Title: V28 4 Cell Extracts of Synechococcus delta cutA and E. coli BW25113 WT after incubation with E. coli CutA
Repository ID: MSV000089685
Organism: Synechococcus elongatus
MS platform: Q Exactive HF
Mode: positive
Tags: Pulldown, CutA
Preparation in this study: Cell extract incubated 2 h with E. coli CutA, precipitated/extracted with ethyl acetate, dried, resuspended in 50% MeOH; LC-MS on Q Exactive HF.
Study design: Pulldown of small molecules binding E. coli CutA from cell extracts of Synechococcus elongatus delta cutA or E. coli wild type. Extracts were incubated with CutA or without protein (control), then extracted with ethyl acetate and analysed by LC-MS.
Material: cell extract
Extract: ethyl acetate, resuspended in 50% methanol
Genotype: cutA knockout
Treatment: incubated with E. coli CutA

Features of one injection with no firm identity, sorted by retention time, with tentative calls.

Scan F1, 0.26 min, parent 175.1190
60.056: 51%
70.066: 100% (C4H8N+)
72.081: 19% (C4H10N+)
84.081: 7% (C5H10N+ (loss of CH5N3O2))
93.902: 9%
116.071: 46% (C5H10NO2+ (loss of CH5N3))
130.097: 17% (C5H12N3O+ (loss of CH3NO))
133.084: 5%
151.940: 10%
152.938: 20%
158.092: 17% (C6H12N3O2+ (loss of NH3))
166.985: 6%
170.949: 9%
175.117: 40% (precursor)
ID: [M+H]+ of C6H14N4O2, probably Arginine, NC(N)=NCCCC(N)C(=O)O. Likely class: Carboxylic acids and derivatives.
Ranked candidates for C6H14N4O2 [M+H]+: Arginine, NC(N)=NCCCC(N)C(=O)O: 0.84; something else: 0.16

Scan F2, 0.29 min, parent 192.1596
59.050: 13% (C3H7O+)
81.070: 4% (C6H9+)
90.948: 5%
98.097: 49% (C6H12N+ (loss of C3H10O3))
114.092: 5% (C6H12NO+ (loss of C3H10O2))
116.107: 20% (C6H14NO+ (loss of C3H8O2))
132.958: 5%
133.966: 5%
151.977: 20%
156.138: 30% (C9H18NO+ (loss of 2 H2O))
160.953: 3%
164.985: 7%
174.149: 97% (C9H20NO2+ (loss of H2O))
192.159: 100% (precursor)
ID: [M+H]+ of C9H21NO3, probably Triisopropanolamine, CC(O)CN(CC(C)O)CC(C)O. Likely class: Organonitrogen compounds.
Ranked candidates for C9H21NO3 [M+H]+: Triisopropanolamine, CC(O)CN(CC(C)O)CC(C)O: 0.86; something else: 0.14

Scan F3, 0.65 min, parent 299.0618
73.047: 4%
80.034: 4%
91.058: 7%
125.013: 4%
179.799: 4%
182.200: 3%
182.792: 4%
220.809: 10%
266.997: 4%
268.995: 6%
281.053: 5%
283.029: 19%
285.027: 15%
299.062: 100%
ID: Likely metal adduct ion.

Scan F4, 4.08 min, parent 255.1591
57.071: 19% (C4H9+)
95.086: 11% (C7H11+)
107.087: 8% (C8H11+)
109.101: 25% (C8H13+)
111.080: 6% (C7H11O+)
137.096: 12% (C9H13O+)
139.075: 21% (C8H11O2+)
149.132: 19% (C11H17+)
151.148: 15% (C11H19+)
167.143: 15% (C11H19O+ (loss of C3H4O3))
175.148: 7% (C13H19+ (loss of CH4O4))
191.142: 7% (C13H19O+ (loss of CH2O2 + H2O))
195.138: 100% (C12H19O2+ (loss of C2H4O2))
222.862: 11%
ID: Ion C14H23O4+, likely [M+H]+ of C14H22O4; structure open.

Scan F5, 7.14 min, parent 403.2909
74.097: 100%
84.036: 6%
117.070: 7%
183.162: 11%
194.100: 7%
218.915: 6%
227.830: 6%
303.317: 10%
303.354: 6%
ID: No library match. Formula: undetermined. Small ions: 117.070 C9H9+, 74.097 C4H12N+.

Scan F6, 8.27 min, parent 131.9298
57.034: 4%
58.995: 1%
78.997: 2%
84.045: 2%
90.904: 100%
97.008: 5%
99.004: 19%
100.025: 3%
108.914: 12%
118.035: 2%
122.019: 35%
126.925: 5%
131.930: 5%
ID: Likely iron adduct ion: FeC2H3NCl+.

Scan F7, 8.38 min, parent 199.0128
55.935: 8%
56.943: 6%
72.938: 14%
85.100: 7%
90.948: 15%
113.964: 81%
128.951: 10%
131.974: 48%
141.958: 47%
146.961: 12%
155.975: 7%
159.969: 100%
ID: Likely inorganic or metal-containing ion.

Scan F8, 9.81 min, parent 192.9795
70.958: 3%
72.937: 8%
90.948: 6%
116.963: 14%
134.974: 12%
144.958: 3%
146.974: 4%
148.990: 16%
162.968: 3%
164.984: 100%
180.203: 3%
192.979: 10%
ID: Likely inorganic or metal-containing ion.
